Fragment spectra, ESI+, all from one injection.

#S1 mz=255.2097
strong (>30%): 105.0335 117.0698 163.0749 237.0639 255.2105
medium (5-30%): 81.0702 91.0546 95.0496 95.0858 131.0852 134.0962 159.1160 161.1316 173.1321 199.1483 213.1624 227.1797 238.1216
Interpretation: Losses from the precursor: C2H4 to 227.1797, C4H8 to 199.1483. Fragments with one fitting formula: 173.1321 C13H17+, 161.1316 C12H17+, 159.1160 C12H15+, 131.0852 C10H11+, 117.0698 C9H9+, 95.0858 C7H11+, 91.0546 C7H7+, 81.0702 C6H9+. Often a marker: 91.0546 (benzyl or tropylium); isomers are possible. Formula: undetermined. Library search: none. RT = 8.5 min

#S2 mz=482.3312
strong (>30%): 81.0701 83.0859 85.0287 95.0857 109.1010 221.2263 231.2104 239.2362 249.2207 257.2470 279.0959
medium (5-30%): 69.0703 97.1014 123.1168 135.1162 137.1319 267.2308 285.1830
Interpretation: Fragments with one fitting formula: 137.1319 C10H17+, 135.1162 C10H15+, 123.1168 C9H15+, 109.1010 C8H13+, 97.1014 C7H13+, 95.0857 C7H11+, 85.0287 C4H5O2+, 83.0859 C6H11+, 81.0701 C6H9+, 69.0703 C5H9+. Candidate ion formulas, none certain: C23H48NO9+ 0.50. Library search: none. RT = 8.5 min

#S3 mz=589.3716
strong (>30%): 85.0287 [C4H5O2+] 95.0857 [C7H11+] 127.0388 [C6H7O3+] 173.0951 [C12H13O+] 199.1115 [C14H15O+] 213.1267 [C15H17O+] 223.1116 [C16H15O+] 265.1577 [C19H21O+] 267.1725 [C19H23O+] 269.1890 [C19H25O+] 295.2049 [C21H27O+] 409.3100 [C28H41O2+ loss of C6H12O6] 427.3202 [C28H43O3+ loss of C6H10O5]
medium (5-30%): 69.0340 [C4H5O+] 225.1270 [C16H17O+] 297.2202 [C21H29O+] 325.2139 391.3005 [C28H39O+ loss of C6H14O7]
Interpretation: Ion C34H53O8+, likely [M+H]+ of C34H52O8; structure open. Likely class: Steroids and steroid derivatives. Confidence 0.84. RT = 8.5 min

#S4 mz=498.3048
strong (>30%): 255.2099 [C19H27+] 273.2204 [C19H29O+] 301.2151 [C20H29O2+ loss of C6H15NO6]
medium (5-30%): 85.0287 [C4H5O2+] 95.0858 [C7H11+] 109.1013 [C8H13+] 145.0493 [C6H9O4+] 147.1165 [C11H15+] 149.1323 [C11H17+] 193.1219 [C12H17O2+] 229.1952 [C17H25+] 256.2149 274.2245 275.2000 [C18H27O2+] 283.2037 293.1123 294.1166 302.2191
Interpretation: Ion C26H44NO8+, likely [M+NH4]+ of C26H40O8; structure open. Confidence 0.80. RT = 8.5 min

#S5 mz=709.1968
strong (>30%): 252.0623 [C13H11NNaO3+] 366.0930
medium (5-30%): 230.0805 [C13H12NO3+] 234.0518 [C13H9NNaO2+] 253.0461 367.0963
weak (<5%): 253.0668
Interpretation: Best ion formula, uncertain: C36H34N2NaO12+. Confidence 0.78. RT = 8.5 min

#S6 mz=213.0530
strong (>30%): 95.0857 157.0640 [C11H9O+ loss of C2O2] 185.0590 [C12H9O2+ loss of CO] 213.0543 [C13H9O3+ precursor]
medium (5-30%): 67.0547 69.0703 81.0703 89.0600 109.1013 115.0544 [C9H7+ loss of C4H2O3] 117.0699 129.0697 [C10H9+ loss of C3O3] 135.1168 139.0023 143.0488 [C10H7O+ loss of C3H2O2] 149.0171 158.0231 161.1320
Interpretation: Best ion formula, uncertain: C13H9O3+. The call may need more than this one scan. Confidence 0.62. RT = 8.5 min

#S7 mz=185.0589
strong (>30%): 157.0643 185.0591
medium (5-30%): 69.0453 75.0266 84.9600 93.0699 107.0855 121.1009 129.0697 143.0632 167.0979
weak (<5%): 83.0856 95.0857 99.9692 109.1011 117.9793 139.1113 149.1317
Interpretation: Best ion formula, uncertain: C12H9O2+. RT = 8.5 min

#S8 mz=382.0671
strong (>30%): 121.0648 [C8H9O+] 230.0811 [C13H12NO3+ loss of C5H5KO3] 231.0643 [C13H11O4+ loss of C5H6KNO2] 258.0598
medium (5-30%): 60.0183 97.8878 113.9310 115.1525 204.1905 204.2098 222.1117 249.0541 [C16H9O3+ loss of C2H8KNO3] 269.7751 304.0482 [C17H13KO3+•]
Interpretation: Best ion formula, uncertain: C18H17KNO6+. Another ion of the same compound would help confirm this. Confidence 0.52. RT = 8.6 min

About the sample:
Listed for the study as a whole: Bacteria, Fungi
Instrument: Q Exactive Plus
Run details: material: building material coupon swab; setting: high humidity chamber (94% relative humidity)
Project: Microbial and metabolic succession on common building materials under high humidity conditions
Keywords: metabolomics, built environment
MassIVE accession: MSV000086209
